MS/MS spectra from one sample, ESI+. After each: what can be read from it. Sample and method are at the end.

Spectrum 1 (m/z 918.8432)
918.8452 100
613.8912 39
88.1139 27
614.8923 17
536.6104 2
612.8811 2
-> Ion formula probably C58H112NO6+. Elutes at 10.4 min.

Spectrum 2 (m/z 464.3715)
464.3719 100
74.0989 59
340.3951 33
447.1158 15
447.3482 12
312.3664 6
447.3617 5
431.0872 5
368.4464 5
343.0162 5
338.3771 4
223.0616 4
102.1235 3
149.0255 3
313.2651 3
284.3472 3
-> Ion formula probably C28H50NO4+. A better scan would help confirm this. Elutes at 9.8 min.

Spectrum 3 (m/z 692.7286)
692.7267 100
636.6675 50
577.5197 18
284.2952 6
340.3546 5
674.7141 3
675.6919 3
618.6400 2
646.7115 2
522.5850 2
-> Likely inorganic or metal-containing ion. Elutes at 10.2 min.

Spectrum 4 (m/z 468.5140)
468.5124 100 C31H66NO+ (precursor)
272.2946 51 C17H38NO+
356.3887 17 C23H50NO+
338.3782 14 C23H48N+
300.3261 11 C19H42NO+
340.3934 7 C23H50N+
-> Ion formula probably C31H66NO+. Elutes at 10.0 min.

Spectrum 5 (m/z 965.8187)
965.8230 100 C61H109N2O6+ (precursor)
880.7378 37 C56H98NO6+ loss of C5H11N
905.7574 7 C59H101O6+ loss of C2H8N2
59.0643 4
929.7170 3
905.7048 2
929.7457 2
929.7945 2
883.7598 2
536.6205 2
948.6386 1
-> Ion formula probably C61H109N2O6+. Another ion of the same compound would help confirm this. Elutes at 10.4 min.

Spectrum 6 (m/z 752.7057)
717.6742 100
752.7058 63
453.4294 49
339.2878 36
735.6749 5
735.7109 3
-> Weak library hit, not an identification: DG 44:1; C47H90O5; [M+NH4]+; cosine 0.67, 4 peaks. Formula: undetermined. Mass differences fit H2O + NH3 to 717.6742. Elutes at 10.0 min.

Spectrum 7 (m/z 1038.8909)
1020.8786 100 C62H118NO9+ loss of H2O
1038.8845 34 C62H120NO10+ (precursor)
602.5859 15 C40H76NO2+
620.5944 12 C40H78NO3+
264.2683 5 C18H34N+
-> Ion C62H120NO10+, likely [M+H]+ of C62H119NO10; structure open. Likely class: Sphingolipids. Elutes at 9.7 min.
Possible structures for C62H119NO10 [M+H]+ (probability): CCCCCCCCCCCCCC=CC(O)C(COC1OC(CO)C(O)C(O)C1OC(=O)CCCCCCCCCCCCCCC)NC(=O)C(O)CCCCCCCCCCCCCCCCCCCC: 30%; CCCCCCCCCCCC=CC(O)C(COC1OC(CO)C(O)C(O)C1OC(=O)CCCCCCCCCCCCCCC)NC(=O)C(O)CCCCCCCCCCCCCCCCCCCCCC: 6%; something else: 64%

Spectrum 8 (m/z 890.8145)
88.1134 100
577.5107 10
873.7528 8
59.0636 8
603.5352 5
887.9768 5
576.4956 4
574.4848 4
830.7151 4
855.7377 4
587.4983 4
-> Ion formula probably C56H108NO6+. Elutes at 10.1 min.

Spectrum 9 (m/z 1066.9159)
1066.9161 100 C64H124NO10+ (precursor)
640.6223 74 C40H82NO4+
622.6108 32 C40H80NO3+
1048.9075 31 C64H122NO9+ loss of H2O
666.6356 10 C42H84NO4+
648.6237 7
620.5944 6 C40H78NO3+
1049.9154 4
427.3047 3 C24H43O6+
638.6053 3 C40H80NO4+
-> [M+H]+ of C64H123NO10; a weak lead is CCCCCCCCCCCC=CC(O)C(COC1OC(CO)C(O)C(O)C1OC(=O)CCCCCCCCCCCCCCC)NC(=O)C(O)CCCCCCCCCCCCCCCCCCCCCCCC or something close to it. Likely class: Sphingolipids. Elutes at 9.9 min.

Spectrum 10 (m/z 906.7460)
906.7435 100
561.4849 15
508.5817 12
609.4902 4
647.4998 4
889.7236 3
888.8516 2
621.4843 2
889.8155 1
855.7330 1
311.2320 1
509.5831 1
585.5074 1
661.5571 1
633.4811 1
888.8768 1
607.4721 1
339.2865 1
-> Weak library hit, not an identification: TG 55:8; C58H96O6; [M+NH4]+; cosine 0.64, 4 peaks. Formula: undetermined. Mass differences fit NH3 to 889.7236. Elutes at 10.0 min.

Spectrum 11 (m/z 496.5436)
496.5434 100 C33H70NO+ (precursor)
300.3264 17 C19H42NO+
282.3163 12 C19H40N+
284.3308 7 C19H42N+
408.4187 2
283.3234 2
479.4935 2
494.9629 1
452.5182 1 C31H66N+ loss of C2H4O
-> Ion C33H70NO+, likely [M]+ of C33H70NO; structure open. Elutes at 10.1 min.
Possible structures for C33H70NO [M]+ (probability): CCCCCCCCCCCCCCCC[N+](C)(CCO)CCCCCCCCCCCCCC (in silico): 15%; 3-hydroxybutyl-methyl-di(tetradecyl)azanium, CCCCCCCCCCCCCC[N+](C)(CCCCCCCCCCCCCC)CCC(C)O: 5%; CCCCCCCCCCCCCCCC[N+](C)(CCCCCCCCCCCCCC)C(C)O (in silico): 4%; something else: 76%

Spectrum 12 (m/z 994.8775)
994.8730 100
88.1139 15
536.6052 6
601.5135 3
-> Ion formula probably C64H116NO6+. A better scan would help confirm this. Elutes at 10.4 min.

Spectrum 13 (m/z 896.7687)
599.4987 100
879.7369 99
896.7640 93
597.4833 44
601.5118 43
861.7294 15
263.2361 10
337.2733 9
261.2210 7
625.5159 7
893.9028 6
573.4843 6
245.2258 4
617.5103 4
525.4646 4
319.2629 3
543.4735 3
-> Ion formula C57H102NO6+; adduct and structure open. Elutes at 10.0 min.

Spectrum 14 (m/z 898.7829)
601.5150 100
881.7551 89 C57H101O6+ loss of NH3
898.7820 79 C57H104NO6+ (precursor)
599.4998 73 C39H67O4+
603.5264 27 C38H69NO4+•
263.2367 22 C18H31O+
863.7475 18 C57H99O5+ loss of H2O + NH3
265.2526 12 C18H33O+
339.2889 10 C21H39O3+
895.9150 9
337.2732 7 C21H37O3+
627.5327 6 C41H71O4+
603.1232 6
261.2211 5 C18H29O+
575.5024 5 C37H67O4+
245.2263 5 C18H29+
602.5493 5 C39H72NO3+
601.1071 4
-> Ion formula C57H104NO6+; adduct and structure open. Likely class: Glycerolipids. Elutes at 10.2 min.

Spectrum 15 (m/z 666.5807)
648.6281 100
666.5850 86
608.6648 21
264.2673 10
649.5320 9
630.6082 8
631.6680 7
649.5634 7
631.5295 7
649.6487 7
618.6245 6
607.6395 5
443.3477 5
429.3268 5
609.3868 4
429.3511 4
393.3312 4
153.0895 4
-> Likely inorganic or metal-containing ion. Elutes at 9.8 min.

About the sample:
Species: Mus musculus
Study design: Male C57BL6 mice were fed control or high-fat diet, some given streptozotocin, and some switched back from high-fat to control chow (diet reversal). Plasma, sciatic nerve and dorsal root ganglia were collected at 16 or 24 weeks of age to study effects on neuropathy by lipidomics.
Treatment: high-fat diet plus streptozotocin
Time: 24 weeks of age
Strain: C57BL/6
Material: dorsal root ganglia
Project: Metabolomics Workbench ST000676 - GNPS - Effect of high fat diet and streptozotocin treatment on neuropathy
